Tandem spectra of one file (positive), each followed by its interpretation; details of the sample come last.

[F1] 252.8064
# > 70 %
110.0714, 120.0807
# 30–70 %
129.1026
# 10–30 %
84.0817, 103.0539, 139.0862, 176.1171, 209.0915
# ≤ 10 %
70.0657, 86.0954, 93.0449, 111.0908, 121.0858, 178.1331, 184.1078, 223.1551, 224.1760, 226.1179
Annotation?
Formula: undetermined. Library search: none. Retention 195 s.

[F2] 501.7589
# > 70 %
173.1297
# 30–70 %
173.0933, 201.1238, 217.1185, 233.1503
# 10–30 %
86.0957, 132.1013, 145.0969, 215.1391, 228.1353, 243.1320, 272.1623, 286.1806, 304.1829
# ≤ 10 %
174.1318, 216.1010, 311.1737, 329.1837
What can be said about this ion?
Fragments with one fitting formula: 145.0969 C6H13N2O2+. Formula: undetermined. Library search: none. Retention 198 s.

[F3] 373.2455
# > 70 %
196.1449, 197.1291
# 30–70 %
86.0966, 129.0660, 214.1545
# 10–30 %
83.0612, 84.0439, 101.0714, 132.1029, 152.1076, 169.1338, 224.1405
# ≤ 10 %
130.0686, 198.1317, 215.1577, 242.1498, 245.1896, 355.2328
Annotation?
Tentatively Gln-Leu-Ile, CCC(C)C(NC(=O)C(CC(C)C)NC(=O)C(N)CCC(N)=O)C(=O)O or a related isomer (C17H32N4O5, [M+H]+). Likely class: Carboxylic acids and derivatives. Estimated probability 0.52. Retention 201 s.
Candidates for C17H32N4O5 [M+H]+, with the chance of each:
- Gln-Ile-Leu, CCC(C)C(NC(=O)C(N)CCC(N)=O)C(=O)NC(CC(C)C)C(=O)O 13%
- Gln-Leu-Leu, CC(C)CC(NC(=O)C(CC(C)C)NC(=O)C(N)CCC(N)=O)C(=O)O 12%
- Gln-Leu-Ile, CCC(C)C(NC(=O)C(CC(C)C)NC(=O)C(N)CCC(N)=O)C(=O)O 8%
- Gln-Ile-Ile, CCC(C)C(NC(=O)C(NC(=O)C(N)CCC(N)=O)C(C)CC)C(=O)O 6%
- other 61%
Assigned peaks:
- 83.0612: C4H7N2+
- 84.0439: C4H6NO+
- 86.0966: C5H12N+
- 101.0714: C4H9N2O+
- 129.0660: C5H9N2O2+
- 132.1029: C6H14NO2+
- 152.1076: C9H14NO+
- 169.1338: C9H17N2O+
- 196.1449: C10H18N3O+
- 197.1291: C10H17N2O2+
- 214.1545: C10H20N3O2+
- 224.1405: C11H18N3O2+
- 242.1498: C11H20N3O3+

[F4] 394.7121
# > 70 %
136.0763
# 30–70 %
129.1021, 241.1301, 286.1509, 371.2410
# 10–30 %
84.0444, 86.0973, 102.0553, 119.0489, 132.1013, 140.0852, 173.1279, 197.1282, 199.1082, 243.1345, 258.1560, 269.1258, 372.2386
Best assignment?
Fragments with one fitting formula: 136.0763 C8H10NO+, 129.1021 C6H13N2O+, 102.0553 C4H8NO2+, 84.0444 C4H6NO+. Often a marker: 136.0763 (tyrosine immonium), 84.0444 (glutamate or glutamine fragment); isomers are possible. Formula: undetermined. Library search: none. Retention 202 s.

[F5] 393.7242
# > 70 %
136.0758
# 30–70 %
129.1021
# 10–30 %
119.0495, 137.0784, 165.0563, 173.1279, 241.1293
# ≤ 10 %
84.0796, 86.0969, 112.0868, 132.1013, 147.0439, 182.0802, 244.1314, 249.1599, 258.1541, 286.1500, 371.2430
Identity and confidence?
Fragments with one fitting formula: 136.0758 C8H10NO+, 129.1021 C6H13N2O+, 112.0868 C5H10N3+, 86.0969 C5H12N+. Often a marker: 136.0758 (tyrosine immonium); isomers are possible. Formula: undetermined. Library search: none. Retention 204 s.

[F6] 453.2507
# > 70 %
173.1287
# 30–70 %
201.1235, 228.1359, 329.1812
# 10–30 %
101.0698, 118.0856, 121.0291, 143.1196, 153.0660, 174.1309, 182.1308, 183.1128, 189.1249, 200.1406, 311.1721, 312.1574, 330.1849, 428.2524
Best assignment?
Fragments with one fitting formula: 173.1287 C8H17N2O2+, 153.0660 C7H9N2O2+. Formula: undetermined. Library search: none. Retention 204 s.

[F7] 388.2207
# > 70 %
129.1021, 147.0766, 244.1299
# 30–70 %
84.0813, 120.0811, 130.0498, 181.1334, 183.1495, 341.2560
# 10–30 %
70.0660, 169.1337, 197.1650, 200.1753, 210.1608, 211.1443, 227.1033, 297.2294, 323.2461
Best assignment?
Fragments with one fitting formula: 169.1337 C9H17N2O+, 147.0766 C5H11N2O3+, 130.0498 C5H8NO3+, 129.1021 C6H13N2O+, 120.0811 C8H10N+, 84.0813 C5H10N+. Often a marker: 120.0811 (phenylalanine immonium), 84.0813 (lysine or pipecolate immonium); isomers are possible. Formula: undetermined. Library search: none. Retention 206 s.

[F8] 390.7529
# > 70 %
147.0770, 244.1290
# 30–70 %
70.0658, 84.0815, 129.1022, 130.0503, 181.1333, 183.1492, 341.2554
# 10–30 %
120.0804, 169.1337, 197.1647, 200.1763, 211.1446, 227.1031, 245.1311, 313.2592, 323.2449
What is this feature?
Fragments with one fitting formula: 169.1337 C9H17N2O+, 147.0770 C5H11N2O3+, 130.0503 C5H8NO3+, 129.1022 C6H13N2O+, 84.0815 C5H10N+, 70.0658 C4H8N+. Often a marker: 84.0815 (lysine or pipecolate immonium), 70.0658 (proline immonium); isomers are possible. Formula: undetermined. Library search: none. Retention 207 s.

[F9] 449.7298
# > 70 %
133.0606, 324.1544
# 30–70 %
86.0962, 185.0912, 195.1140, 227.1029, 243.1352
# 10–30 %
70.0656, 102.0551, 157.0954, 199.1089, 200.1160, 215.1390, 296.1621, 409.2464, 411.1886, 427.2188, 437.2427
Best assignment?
Fragments with one fitting formula: 102.0551 C4H8NO2+, 86.0962 C5H12N+, 70.0656 C4H8N+. Often a marker: 86.0962 (leucine or isoleucine immonium), 70.0656 (proline immonium); isomers are possible. Formula: undetermined. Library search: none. Retention 208 s.

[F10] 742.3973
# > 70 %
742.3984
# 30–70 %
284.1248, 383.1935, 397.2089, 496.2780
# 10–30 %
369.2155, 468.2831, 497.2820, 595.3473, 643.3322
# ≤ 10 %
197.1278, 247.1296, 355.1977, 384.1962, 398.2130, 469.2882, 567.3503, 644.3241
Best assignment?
Tentatively CCC(C)C(NC(=O)C(CCC(=O)O)NC(=O)CNC(=O)C1CCCN1C(=O)C(N)C(C)C)C(=O)NC(C(=O)NC(CCC(=O)O)C(=O)O)C(C)C or a related isomer (C33H55N7O12, [M+H]+). Estimated probability 0.62. Retention 208 s.
Candidates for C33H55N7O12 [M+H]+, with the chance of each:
- CCC(C)C(NC(=O)C(CCC(=O)O)NC(=O)CNC(=O)C1CCCN1C(=O)C(N)C(C)C)C(=O)NC(C(=O)NC(CCC(=O)O)C(=O)O)C(C)C 62%
- CC(C)CC(NC(=O)C(CCC(=O)O)NC(=O)CNC(=O)C1CCCN1C(=O)C(N)C(C)C)C(=O)NC(C(=O)NC(CCC(=O)O)C(=O)O)C(C)C (in silico) 3%
- other 35%
Assigned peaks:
- 197.1278: C8H15N5O+•
- 247.1296: C10H19N2O5+
- 284.1248: C12H18N3O5+
- 383.1935: C17H27N4O6+
- 468.2831: C22H38N5O6+
- 643.3322: C28H47N6O11+ (loss of C5H9NO)
- 644.3241: C27H46N7O11+ (loss of C6H10O)
- 742.3984: C33H56N7O12+ precursor

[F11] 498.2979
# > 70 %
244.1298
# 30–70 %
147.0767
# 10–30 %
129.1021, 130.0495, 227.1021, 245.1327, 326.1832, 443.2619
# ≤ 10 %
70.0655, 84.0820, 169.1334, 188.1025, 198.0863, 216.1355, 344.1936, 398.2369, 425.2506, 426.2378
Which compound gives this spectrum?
Fragments with one fitting formula: 147.0767 C5H11N2O3+, 129.1021 C6H13N2O+, 70.0655 C4H8N+. Formula: undetermined. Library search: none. Retention 210 s.

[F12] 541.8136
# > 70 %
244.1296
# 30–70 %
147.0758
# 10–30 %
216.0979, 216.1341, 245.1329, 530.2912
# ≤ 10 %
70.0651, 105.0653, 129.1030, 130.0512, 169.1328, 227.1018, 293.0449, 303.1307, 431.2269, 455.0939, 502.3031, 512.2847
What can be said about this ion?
Fragments with one fitting formula: 129.1030 C6H13N2O+, 70.0651 C4H8N+. Formula: undetermined. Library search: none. Retention 211 s.

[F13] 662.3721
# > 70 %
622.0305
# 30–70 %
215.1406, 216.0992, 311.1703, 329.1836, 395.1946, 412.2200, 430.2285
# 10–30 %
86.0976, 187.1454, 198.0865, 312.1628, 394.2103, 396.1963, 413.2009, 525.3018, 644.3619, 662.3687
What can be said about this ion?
Losses from the precursor: H2O to 644.3619. Formula: undetermined. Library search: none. Retention 212 s.

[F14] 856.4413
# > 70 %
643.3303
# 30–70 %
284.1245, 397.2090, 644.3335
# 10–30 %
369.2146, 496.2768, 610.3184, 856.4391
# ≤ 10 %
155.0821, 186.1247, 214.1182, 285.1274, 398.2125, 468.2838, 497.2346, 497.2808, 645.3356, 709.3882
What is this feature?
Ion C37H62N9O14+, likely [M+H]+ of C37H61N9O14; structure open. Likely class: Carboxylic acids and derivatives. Estimated probability 0.85. Retention 214 s.
Candidates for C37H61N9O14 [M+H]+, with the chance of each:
- CCC(C)C(NC(=O)C(CCC(=O)O)NC(=O)CNC(=O)C1CCCN1C(=O)C(NC(=O)C(N)CC(N)=O)C(C)C)C(=O)NC(C(=O)NC(CCC(=O)O)C(=O)O)C(C)C (in silico) 7%
- CC(C)CC(NC(=O)C(CCC(=O)O)NC(=O)CNC(=O)C1CCCN1C(=O)C(NC(=O)C(N)CC(N)=O)C(C)C)C(=O)NC(C(=O)NC(CCC(=O)O)C(=O)O)C(C)C (in silico) 4%
- other 89%
Assigned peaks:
- 155.0821: C7H11N2O2+
- 186.1247: C8H16N3O2+
- 214.1182: C9H16N3O3+
- 284.1245: C12H18N3O5+
- 497.2346: C20H37N2O12+
- 643.3303: C28H47N6O11+
- 856.4391: C37H62N9O14+ precursor

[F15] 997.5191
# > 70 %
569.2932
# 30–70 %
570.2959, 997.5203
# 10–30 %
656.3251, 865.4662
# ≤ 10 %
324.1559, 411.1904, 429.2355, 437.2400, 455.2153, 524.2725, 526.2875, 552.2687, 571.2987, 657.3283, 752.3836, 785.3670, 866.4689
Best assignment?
Ion formula probably C42H74N10NaO16+. Another ion of the same compound would help confirm this. Estimated probability 0.69. Retention 216 s.

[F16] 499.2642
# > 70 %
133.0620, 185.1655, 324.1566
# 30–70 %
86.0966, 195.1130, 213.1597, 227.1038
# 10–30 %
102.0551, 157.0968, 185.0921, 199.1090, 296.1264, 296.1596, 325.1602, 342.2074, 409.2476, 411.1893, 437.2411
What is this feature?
Fragments with one fitting formula: 102.0551 C4H8NO2+, 86.0966 C5H12N+. Often a marker: 86.0966 (leucine or isoleucine immonium); isomers are possible. Formula: undetermined. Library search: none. Retention 217 s.

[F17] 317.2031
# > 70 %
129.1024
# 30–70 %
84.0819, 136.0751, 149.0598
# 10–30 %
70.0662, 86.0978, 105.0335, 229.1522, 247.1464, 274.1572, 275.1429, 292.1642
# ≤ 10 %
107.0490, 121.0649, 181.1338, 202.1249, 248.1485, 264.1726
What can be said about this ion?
Fragments with one fitting formula: 107.0490 C7H7O+. Formula: undetermined. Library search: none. Retention 219 s.

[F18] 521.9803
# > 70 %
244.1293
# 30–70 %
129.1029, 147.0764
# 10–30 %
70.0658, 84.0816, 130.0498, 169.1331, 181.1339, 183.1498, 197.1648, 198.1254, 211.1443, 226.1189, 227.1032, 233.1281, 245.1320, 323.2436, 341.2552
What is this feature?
Fragments with one fitting formula: 147.0764 C5H11N2O3+, 130.0498 C5H8NO3+, 129.1029 C6H13N2O+, 70.0658 C4H8N+. Formula: undetermined. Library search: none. Retention 220 s.

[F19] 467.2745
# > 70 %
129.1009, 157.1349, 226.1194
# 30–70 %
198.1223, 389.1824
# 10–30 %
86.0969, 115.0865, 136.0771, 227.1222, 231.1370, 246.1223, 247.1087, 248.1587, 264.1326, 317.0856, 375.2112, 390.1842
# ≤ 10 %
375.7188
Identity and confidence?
Fragments with one fitting formula: 115.0865 C5H11N2O+, 86.0969 C5H12N+. Often a marker: 86.0969 (leucine or isoleucine immonium); isomers are possible. Formula: undetermined. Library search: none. Retention 220 s.

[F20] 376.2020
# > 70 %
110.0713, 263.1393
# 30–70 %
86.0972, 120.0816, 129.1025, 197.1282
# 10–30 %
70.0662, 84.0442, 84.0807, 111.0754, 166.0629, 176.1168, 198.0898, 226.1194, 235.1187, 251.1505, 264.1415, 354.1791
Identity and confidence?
Fragments with one fitting formula: 129.1025 C6H13N2O+, 120.0816 C8H10N+, 110.0713 C5H8N3+, 86.0972 C5H12N+, 84.0807 C5H10N+, 84.0442 C4H6NO+. Often a marker: 120.0816 (phenylalanine immonium), 110.0713 (histidine immonium), 86.0972 (leucine or isoleucine immonium); isomers are possible. Formula candidates: C15H30N5O4S+ 0.19. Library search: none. Retention 221 s.

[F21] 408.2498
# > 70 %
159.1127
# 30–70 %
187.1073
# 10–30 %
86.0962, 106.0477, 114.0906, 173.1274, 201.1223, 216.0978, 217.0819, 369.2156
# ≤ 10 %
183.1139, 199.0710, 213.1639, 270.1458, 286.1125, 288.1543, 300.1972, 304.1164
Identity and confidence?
Ion formula probably C21H34N3O5+. Estimated probability 0.52. Retention 221 s.
Candidates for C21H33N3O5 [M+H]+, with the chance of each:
- Leu-Leu-Tyr, CC(C)CC(N)C(=O)NC(CC(C)C)C(=O)NC(Cc1ccc(O)cc1)C(=O)O 5%
- Leu-Ile-Tyr, CCC(C)C(NC(=O)C(N)CC(C)C)C(=O)NC(Cc1ccc(O)cc1)C(=O)O 4%
- Ile-Leu-Tyr, CCC(C)C(N)C(=O)NC(CC(C)C)C(=O)NC(Cc1ccc(O)cc1)C(=O)O 3%
- Ile-Ile-Tyr, CCC(C)C(N)C(=O)NC(C(=O)NC(Cc1ccc(O)cc1)C(=O)O)C(C)CC 3%
- other 85%
Assigned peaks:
- 86.0962: C5H12N+
- 114.0906: C6H12NO+
- 159.1127: C7H15N2O2+
- 183.1139: C9H15N2O2+
- 187.1073: C8H15N2O3+
- 199.0710: C8H11N2O4+
- 213.1639: C16H21+
- 216.0978: C8H14N3O4+
- 217.0819: C8H13N2O5+
- 270.1458: C12H20N3O4+
- 300.1972: C19H26NO2+

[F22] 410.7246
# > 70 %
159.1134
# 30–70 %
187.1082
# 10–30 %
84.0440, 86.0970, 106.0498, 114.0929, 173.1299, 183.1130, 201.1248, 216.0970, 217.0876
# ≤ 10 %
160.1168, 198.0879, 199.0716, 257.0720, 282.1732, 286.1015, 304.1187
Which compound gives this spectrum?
Fragments with one fitting formula: 159.1134 C7H15N2O2+, 106.0498 C3H8NO3+, 86.0970 C5H12N+, 84.0440 C4H6NO+. Often a marker: 86.0970 (leucine or isoleucine immonium); isomers are possible. Formula: undetermined. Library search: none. Retention 222 s.

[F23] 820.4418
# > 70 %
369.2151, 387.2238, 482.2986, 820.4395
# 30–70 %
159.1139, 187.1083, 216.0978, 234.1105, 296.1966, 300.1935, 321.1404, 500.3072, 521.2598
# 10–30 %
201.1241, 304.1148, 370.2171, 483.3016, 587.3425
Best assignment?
Formula: undetermined. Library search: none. Retention 222 s.

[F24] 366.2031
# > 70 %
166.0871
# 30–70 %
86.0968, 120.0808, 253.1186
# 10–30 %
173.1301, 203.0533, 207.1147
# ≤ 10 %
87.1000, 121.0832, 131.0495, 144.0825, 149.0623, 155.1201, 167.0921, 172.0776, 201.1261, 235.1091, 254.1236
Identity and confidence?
Ion C18H28N3O5+, likely [M+H]+ of C18H27N3O5; structure open. Likely class: Polypeptides. Estimated probability 0.99. Retention 223 s.
Candidates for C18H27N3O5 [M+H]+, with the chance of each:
- Leu-Ser-Phe, CC(C)CC(N)C(=O)NC(CO)C(=O)NC(Cc1ccccc1)C(=O)O 21%
- Ile-Ser-Phe, CCC(C)C(N)C(=O)NC(CO)C(=O)NC(Cc1ccccc1)C(=O)O 9%
- other 70%
Assigned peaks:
- 86.0968: C5H12N+
- 120.0808: C8H10N+
- 166.0871: C9H12NO2+
- 203.0533: C6H9N3O5+•
- 235.1091: C12H15N2O3+
- 253.1186: C12H17N2O4+

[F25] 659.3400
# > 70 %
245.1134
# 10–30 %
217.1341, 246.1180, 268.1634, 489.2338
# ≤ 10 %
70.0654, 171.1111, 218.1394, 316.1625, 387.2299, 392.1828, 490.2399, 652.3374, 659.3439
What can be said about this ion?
[M+H]+ of C32H46N6O9; probably CC(NC(=O)C(N)C(C)C)C(=O)N1CCCC1C(=O)NC(Cc1ccccc1)C(=O)N1CCCC1C(=O)NC(CCC(=O)O)C(=O)O or a near isomer. Likely class: Carboxylic acids and derivatives. Estimated probability 0.79. Retention 224 s.
Candidates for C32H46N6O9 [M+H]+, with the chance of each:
- CC(NC(=O)C(N)C(C)C)C(=O)N1CCCC1C(=O)NC(Cc1ccccc1)C(=O)N1CCCC1C(=O)NC(CCC(=O)O)C(=O)O 79%
- other 21%
Assigned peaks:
- 217.1341: C13H17N2O+
- 245.1134: C10H17N2O5+
- 316.1625: C12H22N5O5+
- 392.1828: C19H26N3O6+
- 489.2338: C24H33N4O7+
- 659.3439: C32H47N6O9+ precursor

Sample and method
Source given for the study: food metagenome
Acquired on: maXis
Preparation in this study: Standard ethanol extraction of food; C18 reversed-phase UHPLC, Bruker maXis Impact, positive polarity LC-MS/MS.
Sample: material: food; method: C18 RP-UHPLC, positive polarity, maXis Impact; food item: custard; extract: ethanol
Data set: GFOP - Food - Plate9 complex
Keywords: Global FoodOmics, GFOP, food, complex, metabolome, microbiome
